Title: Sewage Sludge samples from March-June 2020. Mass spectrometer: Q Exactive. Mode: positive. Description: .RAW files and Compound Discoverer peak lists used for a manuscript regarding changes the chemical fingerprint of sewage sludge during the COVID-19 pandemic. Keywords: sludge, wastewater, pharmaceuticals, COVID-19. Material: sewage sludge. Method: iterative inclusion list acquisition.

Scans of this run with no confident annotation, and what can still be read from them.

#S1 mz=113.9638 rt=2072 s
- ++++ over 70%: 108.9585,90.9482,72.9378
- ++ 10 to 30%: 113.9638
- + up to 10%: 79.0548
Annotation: Likely iron adduct ion: FeC2H4NO+. Estimated probability 0.97.

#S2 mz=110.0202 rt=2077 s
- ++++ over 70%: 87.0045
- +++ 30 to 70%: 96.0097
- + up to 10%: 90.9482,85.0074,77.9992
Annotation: Likely magnesium adduct ion: MgC2H4N3O+. Estimated probability 0.92.

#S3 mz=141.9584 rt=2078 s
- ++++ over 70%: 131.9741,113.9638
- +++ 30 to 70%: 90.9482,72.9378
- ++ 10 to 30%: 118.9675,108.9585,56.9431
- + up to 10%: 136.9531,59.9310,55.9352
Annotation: Likely inorganic or metal-containing ion. Estimated probability 0.80.

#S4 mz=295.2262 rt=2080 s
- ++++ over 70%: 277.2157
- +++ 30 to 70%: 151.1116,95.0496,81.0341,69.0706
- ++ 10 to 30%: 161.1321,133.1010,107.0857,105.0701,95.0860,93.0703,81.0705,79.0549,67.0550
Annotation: Ion formula C18H31O3+; adduct and structure open. Likely class: Fatty Acyls. Estimated probability 1.00.
Peak formulas, by exact mass: 67.0550: C5H7+ | 69.0706: C5H9+ | 79.0549: C6H7+ | 81.0341: C5H5O+ | 81.0705: C6H9+ | 93.0703: C7H9+ | 95.0496: C6H7O+ | 95.0860: C7H11+ | 105.0701: C8H9+ | 107.0857: C8H11+ | 133.1010: C10H13+ | 151.1116: C10H15O+ | 161.1321: C12H17+

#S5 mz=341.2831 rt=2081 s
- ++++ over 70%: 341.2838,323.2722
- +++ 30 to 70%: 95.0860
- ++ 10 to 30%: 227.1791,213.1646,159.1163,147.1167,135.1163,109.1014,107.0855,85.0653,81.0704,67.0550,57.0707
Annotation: Ion formula C24H37O+; adduct and structure open. Likely class: Steroids and steroid derivatives. Estimated probability 1.00.
Peak formulas, by exact mass: 57.0707: C4H9+ | 67.0550: C5H7+ | 81.0704: C6H9+ | 85.0653: C5H9O+ | 95.0860: C7H11+ | 107.0855: C8H11+ | 109.1014: C8H13+ | 135.1163: C10H15+ | 147.1167: C11H15+ | 159.1163: C12H15+ | 213.1646: C16H21+ | 227.1791: C17H23+ | 341.2838: precursor
Possible structures (probability): CC(CCC=O)C1CCC2C3CCC4CC(O)CCC4(C)C3=CCC12C as [M+H-H2O]+ 0.04 | CC(=O)CCCC1CCC2C3CC=C4CC(O)CCC4(C)C3CCC12C as [M+H-H2O]+ 0.03 | Lithocholic acid, CC(CCC(=O)O)C1CCC2C3CCC4CC(O)CCC4(C)C3CCC12C as [M+H-2H2O]+ 0.03 | none of these 0.90

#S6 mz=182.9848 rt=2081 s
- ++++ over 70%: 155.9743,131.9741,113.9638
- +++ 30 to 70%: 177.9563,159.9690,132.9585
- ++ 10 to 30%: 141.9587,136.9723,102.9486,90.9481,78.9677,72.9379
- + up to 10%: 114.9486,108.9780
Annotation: Likely inorganic or metal-containing ion. Estimated probability 0.80.

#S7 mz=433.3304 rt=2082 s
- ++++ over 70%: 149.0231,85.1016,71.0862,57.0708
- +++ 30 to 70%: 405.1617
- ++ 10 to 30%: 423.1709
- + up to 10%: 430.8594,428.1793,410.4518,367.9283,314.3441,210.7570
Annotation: Likely formula C27H44O4 ([M+H]+, ion C27H45O4+). Likely class: Benzene and substituted derivatives. Estimated probability 0.89.
Peak formulas, by exact mass: 57.0708: C4H9+ | 71.0862: C5H11+ | 85.1016: C6H13+ | 149.0231: C8H5O3+
Possible structures for C27H44O4 [M+H]+ (probability): CC(C)CCCCCCCOC(=O)c1ccccc1C(=O)OCCCCCCC(C)C 0.14 | 2-O-decyl 1-O-nonyl benzene-1,2-dicarboxylate, CCCCCCCCCCOC(=O)c1ccccc1C(=O)OCCCCCCCCC 0.09 | none of these 0.77

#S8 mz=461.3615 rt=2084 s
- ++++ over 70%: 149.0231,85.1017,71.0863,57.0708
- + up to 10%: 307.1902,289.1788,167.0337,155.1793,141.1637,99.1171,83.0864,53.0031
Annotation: Tentatively CC(C)CCCCCCCCOC(=O)c1ccccc1C(=O)OCCCCCCCC(C)C or a related isomer (C29H48O4, [M+H]+). Likely class: Benzene and substituted derivatives. Estimated probability 0.51.
Peak formulas, by exact mass: 53.0031: C3HO+ | 57.0708: C4H9+ | 71.0863: C5H11+ | 85.1017: C6H13+ | 99.1171: C7H15+ | 141.1637: C10H21+ | 149.0231: C8H5O3+ | 155.1793: C11H23+
Possible structures for C29H48O4 [M+H]+ (probability): CC(C)CCCCCCCCOC(=O)c1ccccc1C(=O)OCCCCCCCC(C)C 0.16 | 1-O-decyl 2-O-undecyl benzene-1,2-dicarboxylate, CCCCCCCCCCCOC(=O)c1ccccc1C(=O)OCCCCCCCCCC 0.08 | CC(C)CCCCCCCCCCOC(=O)c1ccccc1C(=O)OCCCCCC(C)C 0.05 | 1-O-decyl 2-O-(9-methyldecyl) benzene-1,2-dicarboxylate, CCCCCCCCCCOC(=O)c1ccccc1C(=O)OCCCCCCCCC(C)C 0.04 | 2-O-(8-methylnonyl) 1-O-undecyl benzene-1,2-dicarboxylate, CCCCCCCCCCCOC(=O)c1ccccc1C(=O)OCCCCCCCC(C)C 0.03 | none of these 0.64

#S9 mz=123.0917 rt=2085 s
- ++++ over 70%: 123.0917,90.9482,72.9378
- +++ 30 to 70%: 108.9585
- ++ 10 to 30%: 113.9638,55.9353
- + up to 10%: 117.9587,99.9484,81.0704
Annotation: Likely inorganic or metal-containing ion. A better scan would help confirm this. Estimated probability 0.78.

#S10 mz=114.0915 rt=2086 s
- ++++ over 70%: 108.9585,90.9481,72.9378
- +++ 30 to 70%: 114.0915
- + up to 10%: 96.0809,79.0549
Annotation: Tentative composition C6H12NO+. Much of the strong signal is not assigned to this ion.

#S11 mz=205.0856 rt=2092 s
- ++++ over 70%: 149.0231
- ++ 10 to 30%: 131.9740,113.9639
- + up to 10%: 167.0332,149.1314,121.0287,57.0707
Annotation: [M+H-H2O]+ of C12H14O4, probably Monobutyl phthalate, CCCCOC(=O)c1ccccc1C(=O)O. Likely class: Benzene and substituted derivatives. Estimated probability 0.72.
Peak formulas, by exact mass: 57.0707: C4H9+ (piece *CCCC) | 121.0287: C7H5O2+ (piece *c1ccccc1C(=O)O) | 149.0231: C8H5O3+ (piece *C(=O)c1ccccc1C(=O)O)
Possible structures for C12H14O4 [M+H-H2O]+ (probability): Monobutyl phthalate, CCCCOC(=O)c1ccccc1C(=O)O 0.72 | none of these 0.28

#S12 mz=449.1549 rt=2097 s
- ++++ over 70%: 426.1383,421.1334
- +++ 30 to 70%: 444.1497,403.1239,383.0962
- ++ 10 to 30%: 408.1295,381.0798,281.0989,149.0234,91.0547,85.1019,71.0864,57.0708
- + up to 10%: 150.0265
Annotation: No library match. No formula scored well. Fragments with one fitting formula: 91.0547 C7H7+.

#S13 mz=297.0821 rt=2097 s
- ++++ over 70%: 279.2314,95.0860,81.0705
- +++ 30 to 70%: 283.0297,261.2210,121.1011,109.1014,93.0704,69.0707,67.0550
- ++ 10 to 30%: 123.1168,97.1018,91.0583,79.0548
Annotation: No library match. No formula scored well. Fragments with one fitting formula: 95.0860 C7H11+, 93.0704 C7H9+, 81.0705 C6H9+, 79.0548 C6H7+.

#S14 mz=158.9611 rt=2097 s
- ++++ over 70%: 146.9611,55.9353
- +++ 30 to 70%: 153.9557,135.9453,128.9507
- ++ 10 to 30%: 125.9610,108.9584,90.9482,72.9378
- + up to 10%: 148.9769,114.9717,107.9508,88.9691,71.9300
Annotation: Likely inorganic or metal-containing ion. Estimated probability 0.80.

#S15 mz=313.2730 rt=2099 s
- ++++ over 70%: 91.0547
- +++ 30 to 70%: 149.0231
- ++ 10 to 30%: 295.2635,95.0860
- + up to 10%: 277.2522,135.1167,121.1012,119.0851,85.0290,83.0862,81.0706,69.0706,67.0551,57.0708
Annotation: Tentatively the lipid MG 16:0 (C19H38O4, [M+H-H2O]+). Estimated probability 0.65.
Peak formulas, by exact mass: 57.0708: C4H9+ | 67.0551: C5H7+ | 69.0706: C5H9+ | 81.0706: C6H9+ | 83.0862: C6H11+ | 85.0290: C4H5O2+ | 91.0547: C7H7+ | 95.0860: C7H11+ | 121.1012: C9H13+ | 135.1167: C10H15+ | 295.2635: C19H35O2+ (H2O lost)

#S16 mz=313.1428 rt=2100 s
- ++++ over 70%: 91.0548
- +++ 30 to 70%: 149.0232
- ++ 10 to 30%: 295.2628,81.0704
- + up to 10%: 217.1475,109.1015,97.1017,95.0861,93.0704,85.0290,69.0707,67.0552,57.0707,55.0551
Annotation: Likely Benzyl butyl phthalate, CCCCOC(=O)c1ccccc1C(=O)OCc1ccccc1 or a close isomer (C19H20O4, [M+H]+). Likely class: Benzene and substituted derivatives. Estimated probability 0.90.
Peak formulas, by exact mass: 57.0707: C4H9+ | 67.0552: C5H7+ | 69.0707: C5H9+ | 81.0704: C6H9+ | 85.0290: C4H5O2+ | 91.0548: C7H7+ | 93.0704: C7H9+ | 95.0861: C7H11+ | 109.1015: C8H13+ | 149.0232: C8H5O3+
Possible structures for C19H20O4 [M+H]+ (probability): Benzyl butyl phthalate, CCCCOC(=O)c1ccccc1C(=O)OCc1ccccc1 0.90 | none of these 0.10

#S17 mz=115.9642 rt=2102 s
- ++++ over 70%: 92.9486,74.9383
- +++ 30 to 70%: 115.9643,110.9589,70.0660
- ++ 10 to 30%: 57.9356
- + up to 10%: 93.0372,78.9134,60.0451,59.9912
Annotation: Likely inorganic or metal-containing ion. Estimated probability 0.80.

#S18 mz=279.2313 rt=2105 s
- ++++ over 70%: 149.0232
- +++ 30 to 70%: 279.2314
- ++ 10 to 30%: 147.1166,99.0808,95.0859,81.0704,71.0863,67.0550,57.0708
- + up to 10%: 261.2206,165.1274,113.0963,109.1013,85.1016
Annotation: Ion formula C18H31O2+; adduct and structure open. Likely class: Fatty Acyls. Estimated probability 1.00.
Peak formulas, by exact mass: 57.0708: C4H9+ | 67.0550: C5H7+ | 71.0863: C5H11+ | 81.0704: C6H9+ | 85.1016: C6H13+ | 95.0859: C7H11+ | 99.0808: C6H11O+ | 109.1013: C8H13+ | 113.0963: C7H13O+ | 147.1166: C11H15+ | 165.1274: C11H17O+ | 279.2314: precursor

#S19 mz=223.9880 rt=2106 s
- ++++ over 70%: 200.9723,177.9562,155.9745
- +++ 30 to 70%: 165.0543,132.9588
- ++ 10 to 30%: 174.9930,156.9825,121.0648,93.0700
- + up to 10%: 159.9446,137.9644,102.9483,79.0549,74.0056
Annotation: Likely inorganic or metal-containing ion. Estimated probability 0.80.

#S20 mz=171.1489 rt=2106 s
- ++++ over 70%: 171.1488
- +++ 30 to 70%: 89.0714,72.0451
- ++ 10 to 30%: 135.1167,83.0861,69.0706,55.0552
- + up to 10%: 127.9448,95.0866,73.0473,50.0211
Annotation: Tentatively 3-Cyclohexyl-1,1-dimethylurea, CN(C)C(=O)NC1CCCCC1 (C9H18N2O, [M+H]+). Estimated probability 0.60.
Peak formulas, by exact mass: 55.0552: C4H7+ | 69.0706: C5H9+ | 72.0451: C3H6NO+ (C6H13N lost) | 83.0861: C6H11+ (C3H8N2O lost) | 89.0714: C3H9N2O+ (C6H10 lost) | 95.0866: C7H11+ (C2H8N2O lost) | 171.1488: precursor
Possible structures for C9H18N2O [M+H]+ (probability): 3-Cyclohexyl-1,1-dimethylurea, CN(C)C(=O)NC1CCCCC1 0.60 | none of these 0.40

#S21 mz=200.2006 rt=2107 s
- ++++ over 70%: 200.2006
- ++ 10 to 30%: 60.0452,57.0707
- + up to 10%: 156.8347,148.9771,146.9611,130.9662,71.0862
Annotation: Likely formula C12H25NO ([M+H]+, ion C12H26NO+). Estimated probability 0.89.
Peak formulas, by exact mass: 57.0707: C4H9+ | 60.0452: C2H6NO+ | 71.0862: C5H11+ | 200.2006: precursor
Possible structures for C12H25NO [M+H]+ (probability): N-decan-2-ylacetamide, CCCCCCCCC(C)NC(C)=O 0.16 | none of these 0.84

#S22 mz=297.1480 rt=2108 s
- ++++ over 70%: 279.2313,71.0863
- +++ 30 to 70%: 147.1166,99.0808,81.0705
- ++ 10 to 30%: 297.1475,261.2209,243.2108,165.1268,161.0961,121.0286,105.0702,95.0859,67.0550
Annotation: Tentative composition C19H21O3+. This spectrum alone may not be enough to confirm it. Estimated probability 0.68.
Peak formulas, by exact mass: 67.0550: C5H7+ | 71.0863: C5H11+ | 81.0705: C6H9+ | 95.0859: C7H11+ | 99.0808: C6H11O+ | 105.0702: C8H9+ | 121.0286: C7H5O2+ | 147.1166: C11H15+ | 161.0961: C11H13O+ | 165.1268: C11H17O+ | 297.1475: precursor
Possible structures for C19H20O3 [M+H]+ (probability): Platyphyllenone, O=C(C=CCCc1ccc(O)cc1)CCc1ccc(O)cc1 0.23 | none of these 0.77

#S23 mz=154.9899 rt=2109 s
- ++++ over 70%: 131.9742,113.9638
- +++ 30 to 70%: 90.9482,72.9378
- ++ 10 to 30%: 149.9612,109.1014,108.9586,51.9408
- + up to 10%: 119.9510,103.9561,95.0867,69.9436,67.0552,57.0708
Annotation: Likely inorganic or metal-containing ion. Estimated probability 0.80.

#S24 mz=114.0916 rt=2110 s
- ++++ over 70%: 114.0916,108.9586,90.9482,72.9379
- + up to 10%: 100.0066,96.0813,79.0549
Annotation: Tentative composition C6H12NO+. Much of the strong signal is not assigned to this ion.

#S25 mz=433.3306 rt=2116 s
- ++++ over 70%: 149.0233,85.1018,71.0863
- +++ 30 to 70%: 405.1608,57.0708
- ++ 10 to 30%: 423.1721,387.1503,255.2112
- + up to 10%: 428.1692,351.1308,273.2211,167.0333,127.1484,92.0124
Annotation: Likely formula C27H44O4 ([M+H]+, ion C27H45O4+). Estimated probability 0.88.
Peak formulas, by exact mass: 57.0708: C4H9+ | 71.0863: C5H11+ | 85.1018: C6H13+ | 127.1484: C9H19+ | 149.0233: C8H5O3+ | 255.2112: C19H27+ | 273.2211: C19H29O+
Possible structures for C27H44O4 [M+H]+ (probability): CC(C)CCCCCCCOC(=O)c1ccccc1C(=O)OCCCCCCC(C)C 0.14 | 2-O-decyl 1-O-nonyl benzene-1,2-dicarboxylate, CCCCCCCCCCOC(=O)c1ccccc1C(=O)OCCCCCCCCC 0.09 | none of these 0.77

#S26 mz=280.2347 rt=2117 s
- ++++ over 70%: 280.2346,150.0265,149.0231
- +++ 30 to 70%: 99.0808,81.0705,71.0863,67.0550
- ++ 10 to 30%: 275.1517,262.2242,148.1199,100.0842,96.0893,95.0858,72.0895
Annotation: Ion formula C18H31O2+; adduct and structure open. The selected precursor is its M+1 isotope peak.

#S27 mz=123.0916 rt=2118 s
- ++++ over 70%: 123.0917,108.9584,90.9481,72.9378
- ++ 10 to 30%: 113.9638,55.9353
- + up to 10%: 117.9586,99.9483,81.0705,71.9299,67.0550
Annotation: Likely inorganic or metal-containing ion. A better scan would help confirm this. Estimated probability 0.78.

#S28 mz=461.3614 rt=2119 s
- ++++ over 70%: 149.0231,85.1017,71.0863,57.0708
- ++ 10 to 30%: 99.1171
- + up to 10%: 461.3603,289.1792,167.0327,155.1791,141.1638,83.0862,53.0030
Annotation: Tentatively CC(C)CCCCCCCCOC(=O)c1ccccc1C(=O)OCCCCCCCC(C)C or a related isomer (C29H48O4, [M+H]+). Likely class: Benzene and substituted derivatives. Estimated probability 0.51.
Peak formulas, by exact mass: 57.0708: C4H9+ | 71.0863: C5H11+ | 85.1017: C6H13+ | 99.1171: C7H15+ | 149.0231: C8H5O3+ | 461.3603: precursor
Possible structures for C29H48O4 [M+H]+ (probability): CC(C)CCCCCCCCOC(=O)c1ccccc1C(=O)OCCCCCCCC(C)C 0.16 | 1-O-decyl 2-O-undecyl benzene-1,2-dicarboxylate, CCCCCCCCCCCOC(=O)c1ccccc1C(=O)OCCCCCCCCCC 0.08 | CC(C)CCCCCCCCCCOC(=O)c1ccccc1C(=O)OCCCCCC(C)C 0.05 | 1-O-decyl 2-O-(9-methyldecyl) benzene-1,2-dicarboxylate, CCCCCCCCCCOC(=O)c1ccccc1C(=O)OCCCCCCCCC(C)C 0.04 | 2-O-(8-methylnonyl) 1-O-undecyl benzene-1,2-dicarboxylate, CCCCCCCCCCCOC(=O)c1ccccc1C(=O)OCCCCCCCC(C)C 0.03 | none of these 0.64

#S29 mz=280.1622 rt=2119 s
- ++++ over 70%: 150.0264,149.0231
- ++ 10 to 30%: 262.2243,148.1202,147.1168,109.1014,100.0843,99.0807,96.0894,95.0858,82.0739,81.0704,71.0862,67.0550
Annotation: Likely formula C16H22O4 ([M+H]+, ion C16H23O4+). The selected precursor is its M+1 isotope peak. Estimated probability 0.83.
